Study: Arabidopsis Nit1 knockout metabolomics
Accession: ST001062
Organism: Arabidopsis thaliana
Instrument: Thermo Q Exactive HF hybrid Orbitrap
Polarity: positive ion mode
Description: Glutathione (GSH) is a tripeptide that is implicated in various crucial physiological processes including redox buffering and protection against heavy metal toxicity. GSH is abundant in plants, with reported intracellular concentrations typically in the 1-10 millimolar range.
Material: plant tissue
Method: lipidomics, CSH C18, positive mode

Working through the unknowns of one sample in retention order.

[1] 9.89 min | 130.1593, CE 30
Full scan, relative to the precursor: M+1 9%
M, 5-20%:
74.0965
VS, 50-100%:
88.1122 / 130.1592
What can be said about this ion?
Composition C8H20N+; not identified further. Class: Organonitrogen compounds. Confidence 1.00.
Assigned peaks: m/z 74.0965 C4H12N+ (loss of C4H8) | m/z 88.1122 C5H14N+ (loss of C3H6) | m/z 130.1592 precursor

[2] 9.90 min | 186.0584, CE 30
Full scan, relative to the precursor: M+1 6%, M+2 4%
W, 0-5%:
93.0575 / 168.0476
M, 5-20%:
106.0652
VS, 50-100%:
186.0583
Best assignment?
Ion formula probably C8H12NO2S+. The call may need more than this one scan. Confidence 0.82.
Assigned peaks: m/z 93.0575 C6H7N+• | m/z 106.0652 C7H8N+ (loss of CH4O2S) | m/z 168.0476 C8H10NOS+ (loss of H2O) | m/z 186.0583 precursor

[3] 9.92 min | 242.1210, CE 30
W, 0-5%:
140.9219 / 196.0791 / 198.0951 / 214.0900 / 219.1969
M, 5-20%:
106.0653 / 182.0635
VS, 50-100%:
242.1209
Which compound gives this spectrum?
Ion formula probably C12H20NO2S+. The call may need more than this one scan. Confidence 0.66.
Assigned peaks: m/z 106.0653 C7H8N+ | m/z 182.0635 C9H12NOS+ (loss of C3H8O) | m/z 196.0791 C10H14NOS+ (loss of C2H6O) | m/z 198.0951 C10H16NOS+ (loss of C2H4O) | m/z 214.0900 C10H16NO2S+ (loss of C2H4) | m/z 242.1209 precursor

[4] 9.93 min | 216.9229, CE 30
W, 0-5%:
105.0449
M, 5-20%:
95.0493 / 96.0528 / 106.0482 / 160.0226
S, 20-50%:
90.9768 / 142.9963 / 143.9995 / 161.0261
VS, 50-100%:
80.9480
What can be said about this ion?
Reads as salt cluster ion (C2O2ClF3Na3+). Confidence 0.97.

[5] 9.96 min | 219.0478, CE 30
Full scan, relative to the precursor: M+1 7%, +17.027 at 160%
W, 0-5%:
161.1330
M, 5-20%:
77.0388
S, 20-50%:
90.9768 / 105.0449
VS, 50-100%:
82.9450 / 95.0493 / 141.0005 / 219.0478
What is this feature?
Likely Diphenylsulfone, O=S(=O)(c1ccccc1)c1ccccc1 or a close isomer (C12H10O2S, [M+H]+). Confidence 0.82.
Assigned peaks: m/z 77.0388 C6H5+ | m/z 95.0493 C6H7O+ | m/z 141.0005 C6H5O2S+ (loss of C6H6)
Structure candidates for C12H10O2S [M+H]+, most likely first: Diphenylsulfone, O=S(=O)(c1ccccc1)c1ccccc1, p=45% | not listed, p=55%

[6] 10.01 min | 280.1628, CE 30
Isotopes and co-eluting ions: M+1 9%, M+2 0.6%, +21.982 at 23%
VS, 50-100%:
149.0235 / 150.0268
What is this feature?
Composition C16H23O4+; not identified further. What was isolated is the M+1 isotope of that ion.

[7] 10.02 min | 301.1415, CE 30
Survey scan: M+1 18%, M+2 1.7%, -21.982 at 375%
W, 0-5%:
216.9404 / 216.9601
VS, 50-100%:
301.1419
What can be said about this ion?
Composition C16H22NaO4+; not identified further. A better scan would help confirm this.

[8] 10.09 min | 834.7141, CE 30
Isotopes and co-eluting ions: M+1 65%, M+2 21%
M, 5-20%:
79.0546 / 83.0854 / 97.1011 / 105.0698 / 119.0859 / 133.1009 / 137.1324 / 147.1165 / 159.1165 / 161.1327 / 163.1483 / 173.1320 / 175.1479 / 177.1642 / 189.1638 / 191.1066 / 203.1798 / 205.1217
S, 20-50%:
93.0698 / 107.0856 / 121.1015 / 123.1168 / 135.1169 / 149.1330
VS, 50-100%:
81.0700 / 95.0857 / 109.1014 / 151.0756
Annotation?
Low-mass fragments fit 163.1483 C12H19+, 161.1327 C12H17+, 151.0756 C9H11O2+, 149.1330 C11H17+, 137.1324 C10H17+, 135.1169 C10H15+, 133.1009 C10H13+, 123.1168 C9H15+, 121.1015 C9H13+, 119.0859 C9H11+, 109.1014 C8H13+, 107.0856 C8H11+, 105.0698 C8H9+, 97.1011 C7H13+, 95.0857 C7H11+, 93.0698 C7H9+, 83.0854 C6H11+, 81.0700 C6H9+, 79.0546 C6H7+.

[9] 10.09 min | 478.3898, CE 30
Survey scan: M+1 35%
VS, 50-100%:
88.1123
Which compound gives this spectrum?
Ion formula probably C29H52NO4+. Confidence 0.83.
Assigned peaks: m/z 88.1123 C5H14N+

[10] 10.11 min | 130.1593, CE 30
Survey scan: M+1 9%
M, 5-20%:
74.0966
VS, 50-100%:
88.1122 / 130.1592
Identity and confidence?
Composition C8H20N+; not identified further. Confidence 1.00.
Assigned peaks: m/z 74.0966 C4H12N+ (loss of C4H8) | m/z 88.1122 C5H14N+ (loss of C3H6) | m/z 130.1592 precursor

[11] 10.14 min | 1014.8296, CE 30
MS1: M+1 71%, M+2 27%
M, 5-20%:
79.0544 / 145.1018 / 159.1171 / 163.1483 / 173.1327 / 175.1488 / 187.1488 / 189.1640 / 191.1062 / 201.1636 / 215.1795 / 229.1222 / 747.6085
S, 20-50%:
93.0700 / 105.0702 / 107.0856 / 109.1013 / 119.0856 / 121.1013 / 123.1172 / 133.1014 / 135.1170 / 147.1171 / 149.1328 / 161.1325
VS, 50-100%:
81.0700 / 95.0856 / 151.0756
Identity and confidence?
Low-mass fragments fit 173.1327 C13H17+, 163.1483 C12H19+, 161.1325 C12H17+, 159.1171 C12H15+, 151.0756 C9H11O2+, 149.1328 C11H17+, 147.1171 C11H15+, 145.1018 C11H13+, 135.1170 C10H15+, 133.1014 C10H13+, 123.1172 C9H15+, 121.1013 C9H13+, 119.0856 C9H11+, 109.1013 C8H13+, 107.0856 C8H11+, 105.0702 C8H9+, 95.0856 C7H11+, 93.0700 C7H9+, 81.0700 C6H9+, 79.0544 C6H7+.

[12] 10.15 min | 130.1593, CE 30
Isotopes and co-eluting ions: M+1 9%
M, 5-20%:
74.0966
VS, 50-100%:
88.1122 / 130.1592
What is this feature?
Composition C8H20N+; not identified further. Confidence 1.00.
Assigned peaks: m/z 74.0966 C4H12N+ (loss of C4H8) | m/z 88.1122 C5H14N+ (loss of C3H6) | m/z 130.1592 precursor

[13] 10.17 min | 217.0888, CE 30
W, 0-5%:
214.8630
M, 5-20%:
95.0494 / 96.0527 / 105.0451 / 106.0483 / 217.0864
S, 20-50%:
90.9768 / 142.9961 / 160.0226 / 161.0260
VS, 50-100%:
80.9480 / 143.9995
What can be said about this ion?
Precursor loses C4H8 to 161.0260. Low-mass fragments fit 95.0494 C6H7O+. The spectrum may be mixed.

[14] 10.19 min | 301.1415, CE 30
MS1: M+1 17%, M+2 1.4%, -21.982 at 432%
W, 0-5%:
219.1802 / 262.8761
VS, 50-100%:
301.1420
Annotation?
Ion formula probably C16H22NaO4+. A better scan would help confirm this.

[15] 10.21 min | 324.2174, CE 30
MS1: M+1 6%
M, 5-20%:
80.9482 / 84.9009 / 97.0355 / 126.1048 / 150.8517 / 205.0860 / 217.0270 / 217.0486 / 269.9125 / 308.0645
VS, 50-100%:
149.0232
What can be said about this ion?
Ion C18H30NO4+, likely [M+NH4]+ of C18H26O4; structure open. A better scan would help confirm this. Confidence 0.90.
Assigned peaks: m/z 149.0232 C8H5O3+
Structure candidates for C18H26O4 [M+NH4]+, most likely first: 1-O-butyl 2-O-hexyl benzene-1,2-dicarboxylate, CCCCCCOC(=O)c1ccccc1C(=O)OCCCC, p=10% | not listed, p=90%
